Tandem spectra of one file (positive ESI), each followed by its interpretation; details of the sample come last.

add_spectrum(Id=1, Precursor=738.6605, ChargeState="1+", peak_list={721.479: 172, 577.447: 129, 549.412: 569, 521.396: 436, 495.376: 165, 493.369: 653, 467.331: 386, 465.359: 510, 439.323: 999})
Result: The ion is C45H88NO6+. A better scan would help confirm this. Some main peaks are unassigned, so the spectrum may be mixed. Eluted at 1548 s.

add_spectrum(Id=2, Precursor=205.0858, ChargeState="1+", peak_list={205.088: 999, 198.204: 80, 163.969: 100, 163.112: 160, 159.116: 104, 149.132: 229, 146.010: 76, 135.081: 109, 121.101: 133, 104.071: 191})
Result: The ion is C12H13O3+. A better scan would help confirm this. Eluted at 1550 s.

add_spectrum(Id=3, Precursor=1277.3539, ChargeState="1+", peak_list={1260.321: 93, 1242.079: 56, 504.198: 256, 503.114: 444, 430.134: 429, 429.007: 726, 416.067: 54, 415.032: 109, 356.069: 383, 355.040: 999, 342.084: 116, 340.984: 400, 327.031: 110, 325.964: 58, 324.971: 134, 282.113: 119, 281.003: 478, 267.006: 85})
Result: Reads as siloxane background ion. A better scan would help confirm this. Confidence 0.93. Eluted at 1556 s.

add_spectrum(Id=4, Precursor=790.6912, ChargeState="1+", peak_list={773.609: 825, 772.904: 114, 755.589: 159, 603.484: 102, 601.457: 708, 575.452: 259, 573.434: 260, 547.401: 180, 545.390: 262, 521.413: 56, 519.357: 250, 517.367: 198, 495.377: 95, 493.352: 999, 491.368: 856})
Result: Tentative composition C49H92NO6+. Some main peaks are unassigned, so the spectrum may be mixed. Eluted at 1559 s.

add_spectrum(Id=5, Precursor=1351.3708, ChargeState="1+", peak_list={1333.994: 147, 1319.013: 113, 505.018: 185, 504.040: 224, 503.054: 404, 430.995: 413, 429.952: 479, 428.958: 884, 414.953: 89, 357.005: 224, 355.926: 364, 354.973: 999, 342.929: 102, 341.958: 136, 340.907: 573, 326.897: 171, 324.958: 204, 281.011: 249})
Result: Reads as siloxane background ion. A better scan would help confirm this. Confidence 0.93. Eluted at 1576 s.

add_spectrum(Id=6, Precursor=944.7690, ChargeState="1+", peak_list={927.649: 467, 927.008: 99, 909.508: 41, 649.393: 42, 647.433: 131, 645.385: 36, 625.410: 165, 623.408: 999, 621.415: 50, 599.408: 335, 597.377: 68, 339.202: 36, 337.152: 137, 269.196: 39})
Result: Tentative composition C61H102NO6+. Some main peaks are unassigned, so the spectrum may be mixed. Eluted at 1582 s.

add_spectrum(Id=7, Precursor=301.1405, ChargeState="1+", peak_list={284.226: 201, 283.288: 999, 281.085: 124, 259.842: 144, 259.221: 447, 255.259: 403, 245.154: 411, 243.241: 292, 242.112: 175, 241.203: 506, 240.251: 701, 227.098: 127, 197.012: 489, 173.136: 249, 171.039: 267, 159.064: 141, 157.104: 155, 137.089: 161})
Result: Tentative composition C16H22NaO4+. A better scan would help confirm this. Some main peaks are unassigned, so the spectrum may be mixed. Eluted at 1583 s.

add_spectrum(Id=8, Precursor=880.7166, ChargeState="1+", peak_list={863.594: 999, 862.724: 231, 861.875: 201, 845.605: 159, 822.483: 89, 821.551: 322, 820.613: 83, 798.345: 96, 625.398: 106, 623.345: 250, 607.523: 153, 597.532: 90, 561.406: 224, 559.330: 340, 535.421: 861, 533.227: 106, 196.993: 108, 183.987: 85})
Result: Tentative composition C52H99NO7P+. A better scan would help confirm this. Eluted at 1589 s.

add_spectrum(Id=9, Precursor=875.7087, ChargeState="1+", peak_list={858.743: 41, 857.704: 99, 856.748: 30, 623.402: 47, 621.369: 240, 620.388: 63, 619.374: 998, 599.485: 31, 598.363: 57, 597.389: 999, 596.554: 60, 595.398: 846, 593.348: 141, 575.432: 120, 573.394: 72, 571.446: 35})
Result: The ion is C55H96NaO6+. A better scan would help confirm this. Eluted at 1606 s.

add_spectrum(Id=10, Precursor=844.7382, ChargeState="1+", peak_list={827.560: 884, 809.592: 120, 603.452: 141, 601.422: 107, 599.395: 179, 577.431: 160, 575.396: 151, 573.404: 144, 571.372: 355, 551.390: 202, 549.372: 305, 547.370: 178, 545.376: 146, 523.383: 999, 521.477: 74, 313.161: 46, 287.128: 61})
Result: Tentative composition C53H98NO6+. Some main peaks are unassigned, so the spectrum may be mixed. Eluted at 1611 s.

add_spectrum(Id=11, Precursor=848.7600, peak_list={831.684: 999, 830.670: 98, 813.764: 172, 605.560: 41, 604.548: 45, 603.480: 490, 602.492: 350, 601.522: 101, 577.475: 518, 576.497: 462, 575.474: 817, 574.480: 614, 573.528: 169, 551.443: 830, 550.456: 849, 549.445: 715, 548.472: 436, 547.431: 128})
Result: Tentative composition C53H100NO6+. The selected precursor is its M+2 isotope peak. Eluted at 1622 s.

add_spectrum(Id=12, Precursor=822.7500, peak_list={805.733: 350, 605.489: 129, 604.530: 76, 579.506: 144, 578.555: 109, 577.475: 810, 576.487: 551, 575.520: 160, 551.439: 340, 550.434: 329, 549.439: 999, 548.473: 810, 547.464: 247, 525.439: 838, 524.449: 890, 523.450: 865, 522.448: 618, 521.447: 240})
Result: Tentative composition C51H100NO6+. A better scan would help confirm this. Some main peaks are unassigned, so the spectrum may be mixed. Eluted at 1622 s.

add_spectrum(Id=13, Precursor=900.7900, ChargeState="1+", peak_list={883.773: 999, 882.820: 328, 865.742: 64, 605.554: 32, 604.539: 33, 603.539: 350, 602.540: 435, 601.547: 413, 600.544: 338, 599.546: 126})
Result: Tentative composition C57H104NO6+. The selected precursor is its M+2 isotope peak. Eluted at 1625 s.

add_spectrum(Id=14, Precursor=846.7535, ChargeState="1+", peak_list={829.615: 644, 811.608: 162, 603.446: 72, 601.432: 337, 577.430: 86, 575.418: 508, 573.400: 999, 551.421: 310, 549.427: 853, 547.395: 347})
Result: The ion is C53H100NO6+. A better scan would help confirm this. Some main peaks are unassigned, so the spectrum may be mixed. Eluted at 1630 s.

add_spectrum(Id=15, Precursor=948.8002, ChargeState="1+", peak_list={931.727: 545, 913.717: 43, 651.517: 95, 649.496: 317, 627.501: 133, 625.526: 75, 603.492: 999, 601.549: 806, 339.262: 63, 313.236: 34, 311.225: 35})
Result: Tentative composition C61H106NO6+. Eluted at 1631 s.

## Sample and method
Sample origin: Homo sapiens
MS platform: LTQ Velos ETD
Study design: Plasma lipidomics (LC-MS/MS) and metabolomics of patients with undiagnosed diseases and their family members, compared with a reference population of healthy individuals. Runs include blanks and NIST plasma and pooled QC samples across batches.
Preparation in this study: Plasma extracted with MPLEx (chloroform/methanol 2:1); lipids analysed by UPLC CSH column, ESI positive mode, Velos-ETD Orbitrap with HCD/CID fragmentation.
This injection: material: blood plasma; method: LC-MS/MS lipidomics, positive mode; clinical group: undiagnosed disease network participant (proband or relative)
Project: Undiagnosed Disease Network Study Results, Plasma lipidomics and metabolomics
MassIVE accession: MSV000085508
